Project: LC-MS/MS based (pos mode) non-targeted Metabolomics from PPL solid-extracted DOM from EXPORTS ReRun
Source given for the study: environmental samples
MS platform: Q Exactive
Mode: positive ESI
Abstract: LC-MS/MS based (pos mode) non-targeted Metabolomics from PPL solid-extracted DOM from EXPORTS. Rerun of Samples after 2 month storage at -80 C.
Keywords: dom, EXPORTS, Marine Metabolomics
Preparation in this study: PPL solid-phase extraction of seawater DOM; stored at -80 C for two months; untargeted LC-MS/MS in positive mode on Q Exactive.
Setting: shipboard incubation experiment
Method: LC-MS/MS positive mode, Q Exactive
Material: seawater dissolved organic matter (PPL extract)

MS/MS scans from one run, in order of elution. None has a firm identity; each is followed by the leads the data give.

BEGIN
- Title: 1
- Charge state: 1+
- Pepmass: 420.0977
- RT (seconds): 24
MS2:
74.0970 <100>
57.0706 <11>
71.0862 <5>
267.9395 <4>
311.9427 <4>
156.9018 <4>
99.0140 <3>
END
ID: Low-mass fragments fit 74.0970 C4H12N+, 71.0862 C5H11+. Candidate ion formulas, none certain: C12H22NO15+ (score 0.13, explains 53%); C25H14N3O4+ (score 0.11, explains 53%). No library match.

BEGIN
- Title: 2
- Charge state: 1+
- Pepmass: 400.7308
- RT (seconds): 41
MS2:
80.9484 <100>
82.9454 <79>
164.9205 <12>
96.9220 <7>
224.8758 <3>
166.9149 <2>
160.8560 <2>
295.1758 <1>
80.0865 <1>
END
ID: Reads as inorganic or metal-containing ion.

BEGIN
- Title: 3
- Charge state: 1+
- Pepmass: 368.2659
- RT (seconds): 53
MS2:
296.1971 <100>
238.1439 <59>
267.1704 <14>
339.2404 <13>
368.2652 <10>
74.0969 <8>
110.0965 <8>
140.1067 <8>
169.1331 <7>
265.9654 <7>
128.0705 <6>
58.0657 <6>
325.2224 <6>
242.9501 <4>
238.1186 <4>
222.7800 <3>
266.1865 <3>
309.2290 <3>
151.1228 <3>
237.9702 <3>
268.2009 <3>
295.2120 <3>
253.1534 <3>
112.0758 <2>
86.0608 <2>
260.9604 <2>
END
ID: Low-mass fragments fit 128.0705 C6H10NO2+, 110.0965 C7H12N+, 74.0969 C4H12N+, 58.0657 C3H8N+. Formula: undetermined. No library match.

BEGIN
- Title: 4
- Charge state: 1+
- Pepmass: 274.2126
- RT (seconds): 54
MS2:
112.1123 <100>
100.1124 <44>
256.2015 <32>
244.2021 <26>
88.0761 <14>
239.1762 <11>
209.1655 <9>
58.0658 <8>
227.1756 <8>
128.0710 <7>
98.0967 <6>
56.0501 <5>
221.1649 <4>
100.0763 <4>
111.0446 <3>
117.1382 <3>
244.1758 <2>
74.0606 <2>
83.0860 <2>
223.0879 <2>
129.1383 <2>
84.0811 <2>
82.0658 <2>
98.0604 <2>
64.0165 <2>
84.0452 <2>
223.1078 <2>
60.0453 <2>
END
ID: Tentative composition C13H28N3O3+. This ion alone may not settle the call.
Fragment ions: 56.0501 C3H6N+; 58.0658 C3H8N+; 88.0761 C4H10NO+; 98.0967 C6H12N+; 100.1124 C6H14N+; 112.1123 C7H14N+; 128.0710 C6H10NO2+; 209.1655 C12H21N2O+ loss of CH7NO2; 221.1649 C13H21N2O+ loss of 2 H2O + NH3; 227.1756 C12H23N2O2+ loss of CH5NO; 239.1762 C13H23N2O2+ loss of H2O + NH3; 244.2021 C12H26N3O2+ loss of CH2O

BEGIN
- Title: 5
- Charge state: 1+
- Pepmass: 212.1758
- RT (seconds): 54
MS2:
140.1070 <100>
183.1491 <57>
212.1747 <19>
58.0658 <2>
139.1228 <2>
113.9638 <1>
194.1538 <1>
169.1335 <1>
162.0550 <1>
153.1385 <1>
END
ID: Tentative composition C11H22N3O+. This ion alone may not settle the call.
Fragment ions: 140.1070 C8H14NO+ loss of C3H8N2; 183.1491 C10H19N2O+ loss of CH3N; 212.1747 precursor

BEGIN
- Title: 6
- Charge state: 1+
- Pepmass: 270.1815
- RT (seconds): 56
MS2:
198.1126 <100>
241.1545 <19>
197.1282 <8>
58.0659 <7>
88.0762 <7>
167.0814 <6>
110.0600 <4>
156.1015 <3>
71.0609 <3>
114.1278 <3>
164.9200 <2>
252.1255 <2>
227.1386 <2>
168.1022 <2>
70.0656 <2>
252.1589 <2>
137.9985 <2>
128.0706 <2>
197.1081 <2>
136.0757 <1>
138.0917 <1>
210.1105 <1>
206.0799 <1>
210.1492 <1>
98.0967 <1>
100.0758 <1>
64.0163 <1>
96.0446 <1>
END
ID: Low-mass fragments fit 88.0762 C4H10NO+. Candidate ion formulas, none certain: C13H24N3O3+ (score 0.13, explains 51%). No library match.

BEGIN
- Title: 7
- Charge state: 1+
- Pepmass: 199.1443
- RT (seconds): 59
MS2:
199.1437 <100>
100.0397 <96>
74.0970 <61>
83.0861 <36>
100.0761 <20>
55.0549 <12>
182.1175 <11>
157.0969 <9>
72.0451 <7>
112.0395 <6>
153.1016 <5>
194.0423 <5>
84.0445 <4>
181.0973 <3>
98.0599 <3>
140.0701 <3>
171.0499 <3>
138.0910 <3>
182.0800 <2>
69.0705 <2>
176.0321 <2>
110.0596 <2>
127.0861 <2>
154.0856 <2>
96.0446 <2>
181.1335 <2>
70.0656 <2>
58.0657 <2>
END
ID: The ion is C10H19N2O2+. A better scan would help confirm this.
Fragment ions: 55.0549 C4H7+; 72.0451 C3H6NO+; 74.0970 C4H12N+; 83.0861 C6H11+; 100.0397 C4H6NO2+ loss of C6H13N; 100.0761 C5H10NO+ loss of C5H9NO; 112.0395 C5H6NO2+ loss of C5H13N; 157.0969 C7H13N2O2+ loss of C3H6; 182.1175 C10H16NO2+ loss of NH3; 199.1437 precursor

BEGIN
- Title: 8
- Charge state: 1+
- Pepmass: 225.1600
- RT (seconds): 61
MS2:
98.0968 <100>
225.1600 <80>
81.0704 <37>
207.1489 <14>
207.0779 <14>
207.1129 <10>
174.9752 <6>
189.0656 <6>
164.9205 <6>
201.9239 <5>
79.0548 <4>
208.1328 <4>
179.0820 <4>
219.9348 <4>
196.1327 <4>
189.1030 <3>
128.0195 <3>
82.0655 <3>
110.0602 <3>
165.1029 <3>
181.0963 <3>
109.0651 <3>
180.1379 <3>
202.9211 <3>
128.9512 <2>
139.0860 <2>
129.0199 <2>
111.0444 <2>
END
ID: Tentative composition C12H21N2O2+.
Fragment ions: 79.0548 C6H7+; 81.0704 C6H9+; 98.0968 C6H12N+; 207.1489 C12H19N2O+ loss of H2O; 208.1328 C12H18NO2+ loss of NH3; 225.1600 precursor

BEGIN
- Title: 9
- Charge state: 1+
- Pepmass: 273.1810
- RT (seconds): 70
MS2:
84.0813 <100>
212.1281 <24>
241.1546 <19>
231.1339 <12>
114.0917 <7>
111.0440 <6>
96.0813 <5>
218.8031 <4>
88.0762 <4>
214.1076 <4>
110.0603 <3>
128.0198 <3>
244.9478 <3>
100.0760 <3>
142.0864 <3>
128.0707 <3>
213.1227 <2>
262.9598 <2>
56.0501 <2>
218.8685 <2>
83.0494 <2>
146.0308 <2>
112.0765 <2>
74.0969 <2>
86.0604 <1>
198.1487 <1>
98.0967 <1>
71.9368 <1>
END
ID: Ion C13H25N2O4+, likely [M+H]+ of C13H24N2O4; structure open.
Fragment ions: 84.0813 C5H10N+; 96.0813 C6H10N+; 111.0440 C6H7O2+; 114.0917 C6H12NO+; 212.1281 C11H18NO3+ loss of C2H7NO; 231.1339 C10H19N2O4+ loss of C3H6; 241.1546 C12H21N2O3+ loss of CH4O

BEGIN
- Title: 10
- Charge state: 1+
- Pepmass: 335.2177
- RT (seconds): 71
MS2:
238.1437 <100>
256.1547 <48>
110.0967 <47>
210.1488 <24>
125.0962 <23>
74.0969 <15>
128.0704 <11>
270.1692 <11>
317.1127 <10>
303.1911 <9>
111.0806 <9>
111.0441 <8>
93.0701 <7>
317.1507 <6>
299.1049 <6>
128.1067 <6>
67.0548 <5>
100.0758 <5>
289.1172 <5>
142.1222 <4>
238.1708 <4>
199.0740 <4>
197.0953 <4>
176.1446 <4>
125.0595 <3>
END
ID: Candidate ion formulas, none certain: C15H31N2O6+ (score 0.52, explains 67%). Top candidate: [M+H]+ of C15H30N2O6. Assuming C15H31N2O6+: assigned ions: 256.1547 C13H22NO4+, 238.1437 C13H20NO3+, 210.1488 C12H20NO2+, 142.1222 C8H16NO+, 128.1067 C7H14NO+, 128.0704 C6H10NO2+, 125.0962 C8H13O+, 111.0806 C7H11O+, 111.0441 C6H7O2+, 110.0967 C7H12N+, 100.0758 C5H10NO+, 93.0701 C7H9+, 74.0969 C4H12N+, 67.0548 C5H7+. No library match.

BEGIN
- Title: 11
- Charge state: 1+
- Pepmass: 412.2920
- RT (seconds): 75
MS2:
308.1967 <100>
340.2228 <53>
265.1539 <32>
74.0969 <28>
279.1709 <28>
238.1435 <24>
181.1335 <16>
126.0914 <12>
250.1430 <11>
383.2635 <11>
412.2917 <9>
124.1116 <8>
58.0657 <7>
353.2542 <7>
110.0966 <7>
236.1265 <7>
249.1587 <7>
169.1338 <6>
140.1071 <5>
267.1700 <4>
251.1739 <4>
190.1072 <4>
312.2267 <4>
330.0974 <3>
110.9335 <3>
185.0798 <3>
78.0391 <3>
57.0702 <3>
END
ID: Low-mass fragments fit 169.1338 C9H17N2O+, 126.0914 C7H12NO+, 110.0966 C7H12N+, 74.0969 C4H12N+, 58.0657 C3H8N+. Formula: undetermined. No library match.

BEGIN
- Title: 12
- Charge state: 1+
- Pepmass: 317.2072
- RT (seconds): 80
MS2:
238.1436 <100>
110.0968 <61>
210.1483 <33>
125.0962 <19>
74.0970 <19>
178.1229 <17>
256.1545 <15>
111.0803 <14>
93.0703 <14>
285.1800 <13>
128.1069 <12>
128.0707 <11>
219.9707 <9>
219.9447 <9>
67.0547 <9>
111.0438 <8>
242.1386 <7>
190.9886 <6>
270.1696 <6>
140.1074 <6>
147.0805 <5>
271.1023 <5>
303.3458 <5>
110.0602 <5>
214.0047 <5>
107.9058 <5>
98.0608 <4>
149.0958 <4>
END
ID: Low-mass fragments fit 140.1074 C8H14NO+, 128.1069 C7H14NO+, 128.0707 C6H10NO2+, 125.0962 C8H13O+, 111.0803 C7H11O+, 110.0968 C7H12N+, 93.0703 C7H9+, 74.0970 C4H12N+, 67.0547 C5H7+. Formula: undetermined. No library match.

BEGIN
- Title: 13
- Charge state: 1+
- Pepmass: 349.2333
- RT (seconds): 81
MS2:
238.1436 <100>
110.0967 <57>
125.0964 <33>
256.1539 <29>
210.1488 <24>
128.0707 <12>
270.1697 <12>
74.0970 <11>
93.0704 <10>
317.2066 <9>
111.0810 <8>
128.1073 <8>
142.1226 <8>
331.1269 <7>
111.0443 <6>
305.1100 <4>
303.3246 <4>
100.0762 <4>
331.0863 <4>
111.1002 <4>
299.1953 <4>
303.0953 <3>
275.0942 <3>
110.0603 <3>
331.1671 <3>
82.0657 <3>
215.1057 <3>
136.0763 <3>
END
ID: Low-mass fragments fit 142.1226 C8H16NO+, 128.1073 C7H14NO+, 128.0707 C6H10NO2+, 125.0964 C8H13O+, 111.0810 C7H11O+, 111.0443 C6H7O2+, 110.0967 C7H12N+, 93.0704 C7H9+, 74.0970 C4H12N+. Formula: undetermined. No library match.

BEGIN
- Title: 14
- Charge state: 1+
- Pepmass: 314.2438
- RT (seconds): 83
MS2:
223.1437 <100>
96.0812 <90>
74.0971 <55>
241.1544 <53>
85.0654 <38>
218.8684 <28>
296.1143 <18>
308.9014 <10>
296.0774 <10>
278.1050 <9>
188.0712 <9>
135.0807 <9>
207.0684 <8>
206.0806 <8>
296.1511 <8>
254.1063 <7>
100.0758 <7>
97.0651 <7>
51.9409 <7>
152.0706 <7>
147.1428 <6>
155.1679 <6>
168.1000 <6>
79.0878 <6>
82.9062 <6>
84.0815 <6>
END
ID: Ion C16H32N3O3+, likely [M+H]+ of C16H31N3O3; structure open. A better scan would help confirm this.
Fragment ions: 74.0971 C4H12N+; 84.0815 C5H10N+; 85.0654 C5H9O+; 96.0812 C6H10N+; 97.0651 C6H9O+; 100.0758 C5H10NO+; 135.0807 C9H11O+; 152.0706 C8H10NO2+; 241.1544 C12H21N2O3+ loss of C4H11N

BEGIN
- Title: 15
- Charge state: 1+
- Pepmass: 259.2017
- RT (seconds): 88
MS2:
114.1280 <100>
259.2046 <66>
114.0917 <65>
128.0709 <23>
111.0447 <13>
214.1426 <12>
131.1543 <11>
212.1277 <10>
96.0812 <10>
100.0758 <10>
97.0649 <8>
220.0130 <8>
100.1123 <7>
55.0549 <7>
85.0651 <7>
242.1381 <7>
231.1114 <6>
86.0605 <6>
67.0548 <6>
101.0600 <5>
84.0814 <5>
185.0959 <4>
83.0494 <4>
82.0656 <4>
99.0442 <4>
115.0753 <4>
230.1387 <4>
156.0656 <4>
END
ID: Low-mass fragments fit 131.1543 C7H19N2+, 128.0709 C6H10NO2+, 114.1280 C7H16N+, 114.0917 C6H12NO+, 101.0600 C5H9O2+, 100.1123 C6H14N+, 100.0758 C5H10NO+, 97.0649 C6H9O+, 96.0812 C6H10N+, 86.0605 C4H8NO+, 85.0651 C5H9O+, 67.0548 C5H7+. Candidate ion formulas, none certain: C13H27N2O3+ (score 0.45, explains 76%). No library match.

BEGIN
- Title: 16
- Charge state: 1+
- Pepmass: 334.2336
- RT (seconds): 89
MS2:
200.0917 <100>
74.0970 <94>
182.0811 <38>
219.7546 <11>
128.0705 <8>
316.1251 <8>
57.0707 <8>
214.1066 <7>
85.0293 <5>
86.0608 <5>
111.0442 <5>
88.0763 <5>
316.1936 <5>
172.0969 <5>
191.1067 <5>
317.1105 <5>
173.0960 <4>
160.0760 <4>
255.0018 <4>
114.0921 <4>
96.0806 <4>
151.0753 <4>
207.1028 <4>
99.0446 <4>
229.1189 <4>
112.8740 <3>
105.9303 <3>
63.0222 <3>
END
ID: Low-mass fragments fit 172.0969 C8H14NO3+, 128.0705 C6H10NO2+, 111.0442 C6H7O2+, 88.0763 C4H10NO+, 86.0608 C4H8NO+, 74.0970 C4H12N+. Candidate ion formulas, none certain: C15H32N3O5+ (score 0.15, explains 54%). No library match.

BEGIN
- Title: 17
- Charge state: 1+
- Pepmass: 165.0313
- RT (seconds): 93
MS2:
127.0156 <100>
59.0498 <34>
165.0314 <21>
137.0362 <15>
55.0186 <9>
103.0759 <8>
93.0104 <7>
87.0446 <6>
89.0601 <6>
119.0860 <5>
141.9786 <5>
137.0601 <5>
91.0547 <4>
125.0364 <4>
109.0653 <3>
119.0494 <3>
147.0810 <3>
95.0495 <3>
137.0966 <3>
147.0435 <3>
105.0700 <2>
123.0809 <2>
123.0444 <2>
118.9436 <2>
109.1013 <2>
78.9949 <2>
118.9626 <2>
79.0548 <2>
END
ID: Losses from the precursor: CO to 137.0362. Low-mass fragments fit 89.0601 C4H9O2+, 87.0446 C4H7O2+. Formula: undetermined. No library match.

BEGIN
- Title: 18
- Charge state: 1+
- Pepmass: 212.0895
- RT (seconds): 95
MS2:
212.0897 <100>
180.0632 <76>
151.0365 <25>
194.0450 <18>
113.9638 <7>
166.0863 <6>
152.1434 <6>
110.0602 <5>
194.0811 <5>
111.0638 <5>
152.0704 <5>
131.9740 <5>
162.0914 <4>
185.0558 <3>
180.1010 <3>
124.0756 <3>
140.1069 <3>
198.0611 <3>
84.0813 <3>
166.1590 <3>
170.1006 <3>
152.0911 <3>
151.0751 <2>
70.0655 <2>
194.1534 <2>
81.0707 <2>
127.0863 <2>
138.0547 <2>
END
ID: Ion C8H15NNaO4+, likely [M+Na]+ of C8H15NO4; structure open. Likely class: Carboxylic acids and derivatives. This ion alone may not settle the call.
Fragment ions: 110.0602 C6H8NO+; 151.0365 C6H8NaO3+ loss of C2H7NO; 152.0704 C8H10NO2+ loss of H5NaO2; 180.0632 C7H11NNaO3+ loss of CH4O; 212.0897 precursor

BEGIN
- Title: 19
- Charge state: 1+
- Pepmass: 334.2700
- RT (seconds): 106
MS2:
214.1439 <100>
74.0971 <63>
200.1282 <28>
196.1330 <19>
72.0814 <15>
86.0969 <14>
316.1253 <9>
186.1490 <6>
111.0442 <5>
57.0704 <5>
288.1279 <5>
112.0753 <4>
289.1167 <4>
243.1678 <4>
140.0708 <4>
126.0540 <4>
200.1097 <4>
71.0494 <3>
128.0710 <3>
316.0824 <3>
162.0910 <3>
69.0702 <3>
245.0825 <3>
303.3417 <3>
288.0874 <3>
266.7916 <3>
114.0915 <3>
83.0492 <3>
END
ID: Low-mass fragments fit 111.0442 C6H7O2+, 86.0969 C5H12N+, 74.0971 C4H12N+, 72.0814 C4H10N+. Candidate ion formulas, none certain: C16H36N3O4+ (score 0.12, explains 43%). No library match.
